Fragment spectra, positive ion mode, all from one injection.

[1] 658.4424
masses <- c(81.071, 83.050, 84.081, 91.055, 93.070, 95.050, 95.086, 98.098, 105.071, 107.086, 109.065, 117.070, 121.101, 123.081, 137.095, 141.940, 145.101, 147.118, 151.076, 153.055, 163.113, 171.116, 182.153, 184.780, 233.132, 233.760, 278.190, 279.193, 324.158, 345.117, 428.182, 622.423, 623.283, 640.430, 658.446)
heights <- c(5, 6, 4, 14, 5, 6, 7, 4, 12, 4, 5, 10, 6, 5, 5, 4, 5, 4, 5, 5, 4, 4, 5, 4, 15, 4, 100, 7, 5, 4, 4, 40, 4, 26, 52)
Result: Candidate ion formulas, none certain: C37H60N3O7+ 0.71. Under C37H60N3O7+: fragments: 622.423 C37H56N3O5+, 278.190 C20H24N+, 233.132 C18H17+, 163.113 C11H15O+, 153.055 C8H9O3+, 151.076 C9H11O2+, 145.101 C11H13+, 123.081 C8H11O+, 121.101 C9H13+, 117.070 C9H9+, 109.065 C7H9O+, 107.086 C8H11+, 105.071 C8H9+, 95.086 C7H11+, 95.050 C6H7O+, 93.070 C7H9+, 91.055 C7H7+, 83.050 C5H7O+, 81.071 C6H9+. Precursor loses 2 H2O to 622.423. Eluted at 7.5 min.

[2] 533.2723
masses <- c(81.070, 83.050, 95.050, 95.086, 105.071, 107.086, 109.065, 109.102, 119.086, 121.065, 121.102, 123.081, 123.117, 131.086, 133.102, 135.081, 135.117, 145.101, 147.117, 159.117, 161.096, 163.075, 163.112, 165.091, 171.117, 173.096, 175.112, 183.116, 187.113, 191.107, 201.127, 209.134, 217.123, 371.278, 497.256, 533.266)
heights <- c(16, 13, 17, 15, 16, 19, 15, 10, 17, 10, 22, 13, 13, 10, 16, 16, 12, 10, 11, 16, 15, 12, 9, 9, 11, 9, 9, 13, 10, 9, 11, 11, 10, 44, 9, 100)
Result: By mass alone: 171.117 C13H15+, 163.112 C11H15O+, 159.117 C12H15+, 147.117 C11H15+, 145.101 C11H13+, 135.117 C10H15+, 135.081 C9H11O+, 133.102 C10H13+, 131.086 C10H11+, 123.117 C9H15+, 123.081 C8H11O+, 121.102 C9H13+, 121.065 C8H9O+, 119.086 C9H11+, 109.102 C8H13+, 109.065 C7H9O+, 107.086 C8H11+, 105.071 C8H9+, 95.086 C7H11+, 95.050 C6H7O+, 83.050 C5H7O+, 81.070 C6H9+. Eluted at 9.8 min.

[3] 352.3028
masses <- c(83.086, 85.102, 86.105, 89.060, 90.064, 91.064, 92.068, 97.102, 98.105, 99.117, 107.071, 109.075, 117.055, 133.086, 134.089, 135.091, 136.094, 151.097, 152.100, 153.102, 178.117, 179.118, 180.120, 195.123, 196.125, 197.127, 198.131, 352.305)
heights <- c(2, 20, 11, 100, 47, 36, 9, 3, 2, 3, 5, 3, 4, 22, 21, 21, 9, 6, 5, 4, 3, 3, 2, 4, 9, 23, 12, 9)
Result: By mass alone: 151.097 C6H15O4+, 133.086 C6H13O3+, 107.071 C4H11O3+, 89.060 C4H9O2+, 85.102 C6H13+. Possible markers: 133.086 (polyethylene glycol unit), 89.060 (polyethylene glycol unit). Eluted at 10.6 min.

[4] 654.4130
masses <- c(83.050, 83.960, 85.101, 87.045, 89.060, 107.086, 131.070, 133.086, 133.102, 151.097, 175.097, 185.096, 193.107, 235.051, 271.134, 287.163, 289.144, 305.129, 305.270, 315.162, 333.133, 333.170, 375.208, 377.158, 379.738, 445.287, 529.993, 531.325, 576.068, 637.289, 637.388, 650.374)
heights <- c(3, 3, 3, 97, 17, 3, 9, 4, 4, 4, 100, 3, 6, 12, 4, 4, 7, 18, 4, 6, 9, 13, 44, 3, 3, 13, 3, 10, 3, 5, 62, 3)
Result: Candidate ion formulas, none certain: C37H56N3O7+ 0.23. Precursor loses NH3 to 637.388. By mass alone: 89.060 C4H9O2+, 87.045 C4H7O2+. Possible markers: 89.060 (polyethylene glycol unit). Eluted at 11.2 min.

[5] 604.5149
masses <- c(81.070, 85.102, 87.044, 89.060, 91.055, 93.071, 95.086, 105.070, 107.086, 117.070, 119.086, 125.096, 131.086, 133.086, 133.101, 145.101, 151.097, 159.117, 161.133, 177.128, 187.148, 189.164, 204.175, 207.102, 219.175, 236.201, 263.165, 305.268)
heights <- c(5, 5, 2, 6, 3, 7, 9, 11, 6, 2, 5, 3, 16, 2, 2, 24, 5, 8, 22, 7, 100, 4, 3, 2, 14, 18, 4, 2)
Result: Candidate ion formulas, none certain: C34H70NO7+ 0.89. The first would be C34H66O7 as [M+NH4]+. Under C34H70NO7+: fragment formulas: 236.201 C15H26NO+, 219.175 C15H23O+, 187.148 C14H19+, 177.128 C12H17O+, 161.133 C12H17+, 159.117 C12H15+, 151.097 C6H15O4+, 145.101 C11H13+, 131.086 C10H11+, 119.086 C9H11+, 107.086 C8H11+, 105.070 C8H9+, 95.086 C7H11+, 93.071 C7H9+, 85.102 C6H13+, 81.070 C6H9+. Eluted at 12.8 min.

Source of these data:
Source given for the study: environmental samples
MS platform: Q Exactive
Preparation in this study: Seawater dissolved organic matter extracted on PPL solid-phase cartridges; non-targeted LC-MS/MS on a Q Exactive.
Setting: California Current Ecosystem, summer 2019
Extract: PPL solid-phase extraction
Material: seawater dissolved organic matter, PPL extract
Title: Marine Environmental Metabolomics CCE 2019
